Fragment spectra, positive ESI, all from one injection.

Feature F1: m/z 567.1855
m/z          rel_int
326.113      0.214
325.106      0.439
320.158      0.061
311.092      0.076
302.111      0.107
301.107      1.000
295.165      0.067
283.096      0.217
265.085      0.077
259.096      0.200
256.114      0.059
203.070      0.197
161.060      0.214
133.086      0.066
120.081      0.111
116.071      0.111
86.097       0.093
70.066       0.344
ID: Small ions: 133.086 C6H13O3+, 120.081 C8H10N+, 116.071 C5H10NO2+, 86.097 C5H12N+, 70.066 C4H8N+. Often a marker: 70.066 (proline immonium); isomers are possible. It comes off at 4.1 min.

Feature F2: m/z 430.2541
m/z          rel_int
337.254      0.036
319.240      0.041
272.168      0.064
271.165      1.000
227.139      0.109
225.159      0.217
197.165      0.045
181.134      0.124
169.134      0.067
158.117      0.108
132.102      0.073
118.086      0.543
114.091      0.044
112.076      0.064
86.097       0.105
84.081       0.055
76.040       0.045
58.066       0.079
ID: Small ions: 169.134 C9H17N2O+, 118.086 C5H12NO2+, 112.076 C6H10NO+, 86.097 C5H12N+, 84.081 C5H10N+. Formula candidates: C20H36N3O7+ (score 0.35, explains 83%). It comes off at 4.1 min.

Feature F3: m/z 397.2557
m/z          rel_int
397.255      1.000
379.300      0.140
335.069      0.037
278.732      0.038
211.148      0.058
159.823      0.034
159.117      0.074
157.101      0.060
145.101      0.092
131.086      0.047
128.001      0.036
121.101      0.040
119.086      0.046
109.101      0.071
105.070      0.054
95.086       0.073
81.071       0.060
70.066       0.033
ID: Small ions: 159.117 C12H15+, 157.101 C12H13+, 145.101 C11H13+, 131.086 C10H11+, 121.101 C9H13+, 119.086 C9H11+, 109.101 C8H13+, 105.070 C8H9+, 95.086 C7H11+, 81.071 C6H9+. It comes off at 4.1 min.

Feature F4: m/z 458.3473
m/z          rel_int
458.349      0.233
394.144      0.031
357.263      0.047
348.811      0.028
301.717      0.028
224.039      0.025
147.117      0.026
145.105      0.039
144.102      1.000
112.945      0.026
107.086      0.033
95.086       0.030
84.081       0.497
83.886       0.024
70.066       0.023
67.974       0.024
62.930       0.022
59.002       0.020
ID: Formula candidates: C25H48NO6+ (score 0.77, explains 56%). If C25H48NO6+: main product ions: 144.102 C7H14NO2+, 84.081 C5H10N+. It comes off at 4.1 min.

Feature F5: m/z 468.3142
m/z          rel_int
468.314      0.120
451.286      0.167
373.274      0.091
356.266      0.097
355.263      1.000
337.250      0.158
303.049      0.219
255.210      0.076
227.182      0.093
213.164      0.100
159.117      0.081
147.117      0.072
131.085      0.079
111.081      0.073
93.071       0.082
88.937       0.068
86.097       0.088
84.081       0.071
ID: Ion C26H46NO4S+, likely [M+NH4]+ of C26H42O4S; structure open. Confidence 0.72. It comes off at 4.2 min.
Annotated peaks: 93.071 C7H9+ | 111.081 C7H11O+ | 131.085 C10H11+ | 147.117 C11H15+ | 159.117 C12H15+ | 213.164 C16H21+ | 255.210 C19H27+ | 355.263 C24H35O2+ | 373.274 C24H37O3+ | 451.286 C26H43O4S+ | 468.314 C26H46NO4S+ (precursor)

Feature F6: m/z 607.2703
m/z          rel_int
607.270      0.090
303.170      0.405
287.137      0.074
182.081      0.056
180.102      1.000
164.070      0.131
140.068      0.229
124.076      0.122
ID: Tentative composition C30H40N4NaO8+. Another ion of the same compound would help confirm this. Confidence 0.59. It comes off at 4.2 min.
Annotated peaks: 124.076 C7H10NO+ | 140.068 C5H11NNaO2+ | 164.070 C9H10NO2+ | 180.102 C10H14NO2+ | 182.081 C9H12NO3+ | 303.170 C17H23N2O3+ | 607.270 C30H40N4NaO8+ (precursor)

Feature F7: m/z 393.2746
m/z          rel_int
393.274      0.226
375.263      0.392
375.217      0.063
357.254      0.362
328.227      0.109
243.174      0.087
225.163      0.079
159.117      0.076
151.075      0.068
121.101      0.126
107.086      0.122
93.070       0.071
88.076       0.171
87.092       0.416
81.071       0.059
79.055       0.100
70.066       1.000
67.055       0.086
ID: Ion C22H37N2O4+, likely [M+H]+ of C22H36N2O4; structure open. Confidence 0.84. It comes off at 4.2 min.
Annotated peaks: 67.055 C5H7+ | 70.066 C4H8N+ | 79.055 C6H7+ | 81.071 C6H9+ | 87.092 C4H11N2+ | 88.076 C4H10NO+ | 93.070 C7H9+ | 107.086 C8H11+ | 121.101 C9H13+ | 151.075 C9H11O2+ | 159.117 C12H15+ | 243.174 C17H23O+ | 328.227 C21H30NO2+ | 357.254 C22H33N2O2+ | 393.274 C22H37N2O4+ (precursor)

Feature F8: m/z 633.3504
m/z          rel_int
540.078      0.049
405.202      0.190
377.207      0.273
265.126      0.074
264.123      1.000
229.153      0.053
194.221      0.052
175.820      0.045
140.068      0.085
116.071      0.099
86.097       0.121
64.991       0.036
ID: Small ions: 116.071 C5H10NO2+, 86.097 C5H12N+. It comes off at 4.2 min.

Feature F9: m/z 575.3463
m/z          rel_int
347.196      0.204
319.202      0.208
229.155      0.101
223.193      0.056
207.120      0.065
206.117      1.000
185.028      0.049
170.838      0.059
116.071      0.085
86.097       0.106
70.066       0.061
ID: Ion C30H47N4O7+, likely [M+H]+ of C30H46N4O7; structure open. Confidence 0.80. It comes off at 4.5 min.
Annotated peaks: 70.066 C4H8N+ | 86.097 C5H12N+ | 116.071 C5H10NO2+ | 206.117 C12H16NO2+ | 223.193 C12H23N4+ | 229.155 C11H21N2O3+ | 319.202 C18H27N2O3+ | 347.196 C19H27N2O4+

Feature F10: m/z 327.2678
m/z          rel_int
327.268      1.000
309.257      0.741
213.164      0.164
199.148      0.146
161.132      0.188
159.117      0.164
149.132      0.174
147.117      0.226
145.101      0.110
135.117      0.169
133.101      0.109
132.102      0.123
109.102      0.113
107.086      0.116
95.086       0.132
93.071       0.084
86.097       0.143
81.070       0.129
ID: Mass differences fit H2O to 309.257. Small ions: 161.132 C12H17+, 159.117 C12H15+, 149.132 C11H17+, 147.117 C11H15+, 145.101 C11H13+, 135.117 C10H15+, 133.101 C10H13+, 109.102 C8H13+, 107.086 C8H11+, 95.086 C7H11+, 93.071 C7H9+, 86.097 C5H12N+, 81.070 C6H9+. Often a marker: 86.097 (leucine or isoleucine immonium); isomers are possible. It comes off at 4.5 min.

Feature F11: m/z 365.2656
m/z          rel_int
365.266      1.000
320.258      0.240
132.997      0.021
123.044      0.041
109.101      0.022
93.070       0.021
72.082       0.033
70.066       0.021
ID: Small ions: 123.044 C7H7O2+, 93.070 C7H9+, 72.082 C4H10N+, 70.066 C4H8N+. It comes off at 4.6 min.

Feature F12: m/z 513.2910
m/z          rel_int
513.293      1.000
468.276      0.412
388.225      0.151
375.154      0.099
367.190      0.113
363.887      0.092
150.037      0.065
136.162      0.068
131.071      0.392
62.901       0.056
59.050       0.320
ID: Tentative composition C27H42N2NaO6+. Another ion of the same compound would help confirm this. Confidence 0.73. It comes off at 4.6 min.
Annotated peaks: 59.050 C3H7O+ | 131.071 C6H11O3+ | 367.190 C21H28NaO4+ | 375.154 C17H24N2NaO6+ | 513.293 C27H42N2NaO6+ (precursor)

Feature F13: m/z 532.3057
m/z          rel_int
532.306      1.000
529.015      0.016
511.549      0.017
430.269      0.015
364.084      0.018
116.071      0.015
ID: The ion is C28H47NNaO5S+. Another ion of the same compound would help confirm this. It comes off at 4.7 min.

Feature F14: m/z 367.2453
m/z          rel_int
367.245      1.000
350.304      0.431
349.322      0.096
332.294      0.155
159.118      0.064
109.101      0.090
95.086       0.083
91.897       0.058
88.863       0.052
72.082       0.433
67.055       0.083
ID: Small ions: 159.118 C12H15+, 109.101 C8H13+, 95.086 C7H11+, 72.082 C4H10N+. It comes off at 4.9 min.

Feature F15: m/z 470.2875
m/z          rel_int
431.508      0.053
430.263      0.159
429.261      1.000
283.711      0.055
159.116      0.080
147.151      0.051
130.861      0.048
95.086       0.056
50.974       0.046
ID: Tentative composition C26H41NNaO5+. Another ion of the same compound would help confirm this. Confidence 0.50. It comes off at 4.9 min.
Annotated peaks: 95.086 C7H11+ | 159.116 C12H15+ | 429.261 C24H38NaO5+

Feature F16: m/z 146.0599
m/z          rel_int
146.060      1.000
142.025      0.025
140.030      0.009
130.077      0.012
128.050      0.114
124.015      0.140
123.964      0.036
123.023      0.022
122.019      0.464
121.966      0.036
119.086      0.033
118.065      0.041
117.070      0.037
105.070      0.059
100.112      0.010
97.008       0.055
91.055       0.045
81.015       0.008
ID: The ion is C9H8NO+. It comes off at 5.2 min.

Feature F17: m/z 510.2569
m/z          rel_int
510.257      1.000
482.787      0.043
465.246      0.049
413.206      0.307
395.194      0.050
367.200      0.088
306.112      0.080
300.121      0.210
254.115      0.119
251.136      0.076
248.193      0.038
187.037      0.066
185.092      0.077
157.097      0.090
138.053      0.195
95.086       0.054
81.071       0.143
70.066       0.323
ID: Ion C26H37N3NaO6+, likely [M+Na]+ of C26H37N3O6; structure open. Confidence 0.72. It comes off at 5.2 min.
Annotated peaks: 70.066 C4H8N+ | 81.071 C6H9+ | 95.086 C7H11+ | 138.053 C5H9NNaO2+ | 157.097 C7H13N2O2+ | 185.092 C8H13N2O3+ | 187.037 C9H8NaO3+ | 254.115 C14H17NNaO2+ | 300.121 C15H19NNaO4+ | 306.112 C17H17NNaO3+ | 367.200 C20H28N2NaO3+ | 395.194 C21H28N2NaO4+ | 413.206 C21H30N2NaO5+ | 510.257 C26H37N3NaO6+ (precursor)

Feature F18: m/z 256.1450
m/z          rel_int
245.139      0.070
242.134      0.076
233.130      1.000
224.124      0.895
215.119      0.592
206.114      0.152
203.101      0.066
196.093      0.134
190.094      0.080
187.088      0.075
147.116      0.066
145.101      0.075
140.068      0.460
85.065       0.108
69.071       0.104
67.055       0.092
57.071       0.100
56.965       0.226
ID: Small ions: 147.116 C11H15+, 145.101 C11H13+, 85.065 C5H9O+, 69.071 C5H9+, 67.055 C5H7+. It comes off at 5.2 min.

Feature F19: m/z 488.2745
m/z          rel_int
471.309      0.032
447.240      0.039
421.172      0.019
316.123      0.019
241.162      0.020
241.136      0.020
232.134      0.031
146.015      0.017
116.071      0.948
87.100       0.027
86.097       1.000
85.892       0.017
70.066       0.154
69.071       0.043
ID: Ion C26H38N3O6+, likely [M+H]+ of C26H37N3O6; structure open. Class: Carboxylic acids and derivatives. Confidence 0.81. It comes off at 5.2 min.
Chance of each structure for C26H37N3O6 [M+H]+: CCC(C)C(NC(=O)C(=O)Cc1ccccc1)C(=O)NC(C(=O)N1CCCC1C(=O)O)C(C)CC (in silico), p=0.09 | CCC(C)C(NC(=O)C(CC(C)C)NC(=O)C(=O)Cc1ccccc1)C(=O)N1CCCC1C(=O)O (in silico), p=0.03 | none of these, p=0.88
Annotated peaks: 69.071 C5H9+ | 70.066 C4H8N+ | 86.097 C5H12N+ | 116.071 C5H10NO2+

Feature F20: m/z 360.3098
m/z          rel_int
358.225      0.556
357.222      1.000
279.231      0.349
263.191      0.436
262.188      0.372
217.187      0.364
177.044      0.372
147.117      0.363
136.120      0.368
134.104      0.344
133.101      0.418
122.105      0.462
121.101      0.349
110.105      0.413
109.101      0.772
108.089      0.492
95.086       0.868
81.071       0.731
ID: Small ions: 147.117 C11H15+, 133.101 C10H13+, 121.101 C9H13+, 109.101 C8H13+, 95.086 C7H11+, 81.071 C6H9+. It comes off at 5.3 min.

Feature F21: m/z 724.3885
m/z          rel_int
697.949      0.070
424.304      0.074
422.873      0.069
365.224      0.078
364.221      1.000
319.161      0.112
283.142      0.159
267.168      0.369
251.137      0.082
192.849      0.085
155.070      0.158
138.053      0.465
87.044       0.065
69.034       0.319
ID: Tentative composition C36H55N5NaO9+. Another ion of the same compound would help confirm this. Confidence 0.72. It comes off at 5.4 min.
Annotated peaks: 69.034 C4H5O+ | 87.044 C4H7O2+ | 138.053 C5H9NNaO2+ | 155.070 C8H11O3+ | 251.137 C11H20N2NaO3+ | 267.168 C12H24N2NaO3+ | 283.142 C15H20N2NaO2+ | 319.161 C12H23N4O6+

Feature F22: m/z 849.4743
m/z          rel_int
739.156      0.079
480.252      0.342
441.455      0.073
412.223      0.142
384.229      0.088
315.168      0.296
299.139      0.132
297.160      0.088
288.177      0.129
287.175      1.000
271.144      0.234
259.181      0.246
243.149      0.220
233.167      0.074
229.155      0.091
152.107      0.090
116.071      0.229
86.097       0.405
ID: Tentative composition C45H65N6O10+. Confidence 0.53. It comes off at 5.6 min.
Annotated peaks: 86.097 C5H12N+ | 116.071 C5H10NO2+ | 152.107 C9H14NO+ | 229.155 C11H21N2O3+ | 243.149 C15H19N2O+ | 259.181 C16H23N2O+ | 271.144 C16H19N2O2+ | 287.175 C17H23N2O2+ | 297.160 C18H21N2O2+ | 299.139 C17H19N2O3+ | 384.229 C22H30N3O3+ | 412.223 C23H30N3O4+

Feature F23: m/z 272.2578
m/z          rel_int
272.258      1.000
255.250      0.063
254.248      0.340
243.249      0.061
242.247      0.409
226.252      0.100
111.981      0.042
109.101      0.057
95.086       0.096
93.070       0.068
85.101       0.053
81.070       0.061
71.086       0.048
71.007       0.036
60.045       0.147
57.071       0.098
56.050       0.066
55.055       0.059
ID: The ion is C16H34NO2+. Confidence 1.00. It comes off at 5.6 min.
Annotated peaks: 55.055 C4H7+ | 56.050 C3H6N+ | 57.071 C4H9+ | 60.045 C2H6NO+ | 71.086 C5H11+ | 81.070 C6H9+ | 85.101 C6H13+ | 93.070 C7H9+ | 95.086 C7H11+ | 109.101 C8H13+ | 254.248 C16H32NO+ | 272.258 C16H34NO2+ (precursor)

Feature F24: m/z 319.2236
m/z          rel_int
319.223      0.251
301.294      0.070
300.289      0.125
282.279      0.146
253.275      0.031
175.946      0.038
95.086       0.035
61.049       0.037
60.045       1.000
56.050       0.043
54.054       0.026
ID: The ion is C18H32NaO3+. Another ion of the same compound would help confirm this. Much of the strong signal is not assigned to this ion. It comes off at 5.7 min.

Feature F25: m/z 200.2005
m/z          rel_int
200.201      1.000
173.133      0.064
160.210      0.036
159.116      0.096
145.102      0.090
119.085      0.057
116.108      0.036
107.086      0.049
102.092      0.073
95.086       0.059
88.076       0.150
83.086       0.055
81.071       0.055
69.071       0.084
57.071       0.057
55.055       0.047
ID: Ion C12H26NO+, likely [M+H]+ of C12H25NO; structure open. Confidence 0.81. It comes off at 6.0 min.
Chance of each structure for C12H25NO [M+H]+: Dodecanamide, CCCCCCCCCCCC(N)=O, p=0.11 | none of these, p=0.89
Annotated peaks: 55.055 C4H7+ | 57.071 C4H9+ | 69.071 C5H9+ | 81.071 C6H9+ | 83.086 C6H11+ | 88.076 C4H10NO+ | 95.086 C7H11+ | 102.092 C5H12NO+ | 107.086 C8H11+ | 116.108 C6H14NO+ | 200.201 C12H26NO+ (precursor)

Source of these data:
Source: Rattus norvegicus
Acquired on: Q Exactive
Material: feces
Strain: Sprague Dawley
Time: time point 1
Treatment: prebiotic diet (GOS and polydextrose)
Extract: methanol-water methanol-water (1:1)
Latitude and longitude as deposited: 42.06 N, 87.67 W
Method: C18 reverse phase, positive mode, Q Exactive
Data set: ONR Primary - Stool and Plasma
Repository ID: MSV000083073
